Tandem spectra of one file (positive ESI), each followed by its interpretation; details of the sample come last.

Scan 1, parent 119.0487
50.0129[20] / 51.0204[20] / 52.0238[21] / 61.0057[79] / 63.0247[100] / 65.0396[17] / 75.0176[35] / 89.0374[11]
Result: The ion is C8H7O+. A better scan would help confirm this. Some main peaks are unassigned, so the spectrum may be mixed. tR 2.2 min.

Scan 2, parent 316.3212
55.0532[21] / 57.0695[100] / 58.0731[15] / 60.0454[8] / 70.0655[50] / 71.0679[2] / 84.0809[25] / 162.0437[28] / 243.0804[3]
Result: Tentatively 2-[2-hydroxyethyl(pentadecyl)amino]ethanol, CCCCCCCCCCCCCCCN(CCO)CCO or a related isomer (C19H41NO2, [M+H]+). tR 2.2 min.
Ranked candidates for C19H41NO2 [M+H]+: 2-[2-hydroxyethyl(pentadecyl)amino]ethanol, CCCCCCCCCCCCCCCN(CCO)CCO, p=53%; none of these, p=47%
Assigned peaks: 84.0809 = C5H10N+; 70.0655 = C4H8N+; 60.0454 = C2H6NO+; 57.0695 = C4H9+; 55.0532 = C4H7+

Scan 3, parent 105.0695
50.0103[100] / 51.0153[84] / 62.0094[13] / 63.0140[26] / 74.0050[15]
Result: The ion is C8H9+. Some main peaks are unassigned, so the spectrum may be mixed. tR 1.9 min.

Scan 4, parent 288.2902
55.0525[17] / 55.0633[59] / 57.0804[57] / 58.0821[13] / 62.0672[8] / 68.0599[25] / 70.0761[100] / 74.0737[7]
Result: Best ion formula, uncertain: C17H38NO2+. A better scan would help confirm this. Some main peaks are unassigned, so the spectrum may be mixed. tR 2.0 min.

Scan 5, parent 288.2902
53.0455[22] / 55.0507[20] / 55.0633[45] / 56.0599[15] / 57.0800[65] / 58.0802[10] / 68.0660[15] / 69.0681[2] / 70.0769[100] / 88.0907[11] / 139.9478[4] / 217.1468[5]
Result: Best ion formula, uncertain: C17H38NO2+. A better scan would help confirm this. Some main peaks are unassigned, so the spectrum may be mixed. tR 2.0 min.

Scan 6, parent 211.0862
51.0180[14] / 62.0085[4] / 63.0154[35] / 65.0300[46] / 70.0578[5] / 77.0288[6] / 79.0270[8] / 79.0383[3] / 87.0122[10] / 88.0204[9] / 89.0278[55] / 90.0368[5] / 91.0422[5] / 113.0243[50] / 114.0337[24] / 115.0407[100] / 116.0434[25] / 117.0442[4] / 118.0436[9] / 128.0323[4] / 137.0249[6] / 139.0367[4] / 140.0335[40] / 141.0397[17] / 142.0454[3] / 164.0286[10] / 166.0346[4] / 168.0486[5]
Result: Best ion formula, uncertain: C13H11N2O+. A better scan would help confirm this. Some main peaks are unassigned, so the spectrum may be mixed. tR 1.9 min.

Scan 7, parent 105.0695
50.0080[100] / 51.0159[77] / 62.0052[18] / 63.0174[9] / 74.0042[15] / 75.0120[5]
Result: The ion is C8H9+. Some main peaks are unassigned, so the spectrum may be mixed. tR 1.9 min.

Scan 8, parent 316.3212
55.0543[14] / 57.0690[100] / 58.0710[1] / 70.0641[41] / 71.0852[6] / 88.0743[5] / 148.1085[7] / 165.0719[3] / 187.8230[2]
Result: Tentatively 2-[2-hydroxyethyl(pentadecyl)amino]ethanol, CCCCCCCCCCCCCCCN(CCO)CCO or a related isomer (C19H41NO2, [M+H]+). Likely class: Organonitrogen compounds. tR 2.2 min.
Ranked candidates for C19H41NO2 [M+H]+: 2-[2-hydroxyethyl(pentadecyl)amino]ethanol, CCCCCCCCCCCCCCCN(CCO)CCO, p=55%; none of these, p=45%
Assigned peaks: 88.0743 = C4H10NO+; 71.0852 = C5H11+; 70.0641 = C4H8N+; 57.0690 = C4H9+; 55.0543 = C4H7+

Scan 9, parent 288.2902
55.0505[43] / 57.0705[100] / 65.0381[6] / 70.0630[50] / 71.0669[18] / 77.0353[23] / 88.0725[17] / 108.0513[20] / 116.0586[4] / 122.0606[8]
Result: The ion is C17H38NO2+. A better scan would help confirm this. Some main peaks are unassigned, so the spectrum may be mixed. tR 2.1 min.

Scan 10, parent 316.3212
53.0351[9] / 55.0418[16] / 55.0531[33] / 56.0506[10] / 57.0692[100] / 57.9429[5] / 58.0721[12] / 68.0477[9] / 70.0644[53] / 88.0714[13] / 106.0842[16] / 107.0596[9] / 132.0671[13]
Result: Tentatively 2-[2-hydroxyethyl(pentadecyl)amino]ethanol, CCCCCCCCCCCCCCCN(CCO)CCO or a related isomer (C19H41NO2, [M+H]+). tR 2.2 min.
Ranked candidates for C19H41NO2 [M+H]+: 2-[2-hydroxyethyl(pentadecyl)amino]ethanol, CCCCCCCCCCCCCCCN(CCO)CCO, p=55%; none of these, p=45%
Assigned peaks: 70.0644 = C4H8N+; 68.0477 = C4H6N+; 57.0692 = C4H9+; 56.0506 = C3H6N+; 55.0531 = C4H7+

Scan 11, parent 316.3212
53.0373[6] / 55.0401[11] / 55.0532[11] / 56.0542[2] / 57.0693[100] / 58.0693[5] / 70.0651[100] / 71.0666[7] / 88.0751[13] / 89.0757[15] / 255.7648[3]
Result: Tentatively 2-[2-hydroxyethyl(pentadecyl)amino]ethanol, CCCCCCCCCCCCCCCN(CCO)CCO or a related isomer (C19H41NO2, [M+H]+). tR 2.3 min.
Ranked candidates for C19H41NO2 [M+H]+: 2-[2-hydroxyethyl(pentadecyl)amino]ethanol, CCCCCCCCCCCCCCCN(CCO)CCO, p=55%; none of these, p=45%
Assigned peaks: 88.0751 = C4H10NO+; 70.0651 = C4H8N+; 57.0693 = C4H9+; 55.0532 = C4H7+; 53.0373 = C4H5+

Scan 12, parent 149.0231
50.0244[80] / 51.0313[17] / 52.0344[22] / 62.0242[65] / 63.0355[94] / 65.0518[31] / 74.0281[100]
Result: Best ion formula, uncertain: C8H5O3+. Some main peaks are unassigned, so the spectrum may be mixed. tR 2.0 min.

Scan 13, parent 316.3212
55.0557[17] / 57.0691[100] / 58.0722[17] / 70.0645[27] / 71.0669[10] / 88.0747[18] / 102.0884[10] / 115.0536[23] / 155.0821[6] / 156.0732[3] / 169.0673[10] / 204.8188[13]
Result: Tentatively 2-[2-hydroxyethyl(pentadecyl)amino]ethanol, CCCCCCCCCCCCCCCN(CCO)CCO or a related isomer (C19H41NO2, [M+H]+). A better scan would help confirm this. tR 2.2 min.
Ranked candidates for C19H41NO2 [M+H]+: 2-[2-hydroxyethyl(pentadecyl)amino]ethanol, CCCCCCCCCCCCCCCN(CCO)CCO, p=51%; none of these, p=49%
Assigned peaks: 88.0747 = C4H10NO+; 70.0645 = C4H8N+; 57.0691 = C4H9+

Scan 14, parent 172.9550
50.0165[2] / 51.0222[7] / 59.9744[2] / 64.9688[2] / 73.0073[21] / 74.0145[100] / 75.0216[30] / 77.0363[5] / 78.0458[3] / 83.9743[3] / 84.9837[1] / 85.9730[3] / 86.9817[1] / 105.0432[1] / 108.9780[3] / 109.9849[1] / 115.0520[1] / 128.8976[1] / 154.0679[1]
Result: Reads as inorganic or metal-containing ion. A better scan would help confirm this. tR 1.8 min.

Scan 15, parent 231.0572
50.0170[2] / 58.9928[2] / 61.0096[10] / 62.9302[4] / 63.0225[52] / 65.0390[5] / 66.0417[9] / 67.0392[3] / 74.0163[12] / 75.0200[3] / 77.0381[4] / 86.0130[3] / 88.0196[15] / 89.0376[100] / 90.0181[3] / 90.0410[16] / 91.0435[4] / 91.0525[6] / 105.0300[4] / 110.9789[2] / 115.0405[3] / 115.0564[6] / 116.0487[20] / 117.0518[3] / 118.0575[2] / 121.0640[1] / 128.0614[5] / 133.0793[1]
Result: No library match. Ranked ion formulas (unconfirmed): C12H11N2OS+ (75% of fragment height). If right, neutral C12H10N2OS, [M+H]+. Assuming C12H11N2OS+: peaks explained: 116.0487 C8H6N+, 91.0525 C7H7+, 89.0376 C7H5+, 88.0196 C3H6NS+, 65.0390 C5H5+, 63.0225 C5H3+, 61.0096 C2H5S+. tR 1.8 min.

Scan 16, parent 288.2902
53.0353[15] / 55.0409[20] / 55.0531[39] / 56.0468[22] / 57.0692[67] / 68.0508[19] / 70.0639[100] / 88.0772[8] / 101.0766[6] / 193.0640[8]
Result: Best ion formula, uncertain: C17H38NO2+. tR 2.0 min.
Assigned peaks: 57.0692 = C4H9+; 55.0531 = C4H7+

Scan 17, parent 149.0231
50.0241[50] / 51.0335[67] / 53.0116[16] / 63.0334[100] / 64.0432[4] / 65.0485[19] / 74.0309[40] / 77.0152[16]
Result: Best ion formula, uncertain: C8H5O3+. Some main peaks are unassigned, so the spectrum may be mixed. tR 2.0 min.

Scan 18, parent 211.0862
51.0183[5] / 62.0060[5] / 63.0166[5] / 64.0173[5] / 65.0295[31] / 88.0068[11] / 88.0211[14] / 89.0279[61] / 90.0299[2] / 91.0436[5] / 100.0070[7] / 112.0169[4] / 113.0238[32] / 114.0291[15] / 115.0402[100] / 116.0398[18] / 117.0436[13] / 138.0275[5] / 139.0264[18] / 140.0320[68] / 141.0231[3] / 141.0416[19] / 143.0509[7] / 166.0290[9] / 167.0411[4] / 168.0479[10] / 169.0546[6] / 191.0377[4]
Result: Best ion formula, uncertain: C13H11N2O+. A better scan would help confirm this. Some main peaks are unassigned, so the spectrum may be mixed. tR 1.9 min.

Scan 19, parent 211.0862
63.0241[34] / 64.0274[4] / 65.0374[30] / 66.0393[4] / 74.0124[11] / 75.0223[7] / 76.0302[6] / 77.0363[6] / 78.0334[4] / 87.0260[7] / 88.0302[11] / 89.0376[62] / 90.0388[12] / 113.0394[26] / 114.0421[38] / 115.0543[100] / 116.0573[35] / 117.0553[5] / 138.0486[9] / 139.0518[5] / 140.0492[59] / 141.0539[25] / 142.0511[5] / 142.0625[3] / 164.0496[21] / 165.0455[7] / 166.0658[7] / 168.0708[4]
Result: C13H11N2O+; most likely C13H10N2O as [M+H]+. No structure assigned. tR 1.9 min.
Assigned peaks: 166.0658 = C12H8N+; 140.0492 = C10H6N+; 115.0543 = C9H7+; 113.0394 = C9H5+; 89.0376 = C7H5+; 78.0334 = C5H4N+; 65.0374 = C5H5+; 63.0241 = C5H3+

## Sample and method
Organism or sample type: Antarctic bacteria
Acquired on: Agilent QTOF
This injection: medium: YES
Title: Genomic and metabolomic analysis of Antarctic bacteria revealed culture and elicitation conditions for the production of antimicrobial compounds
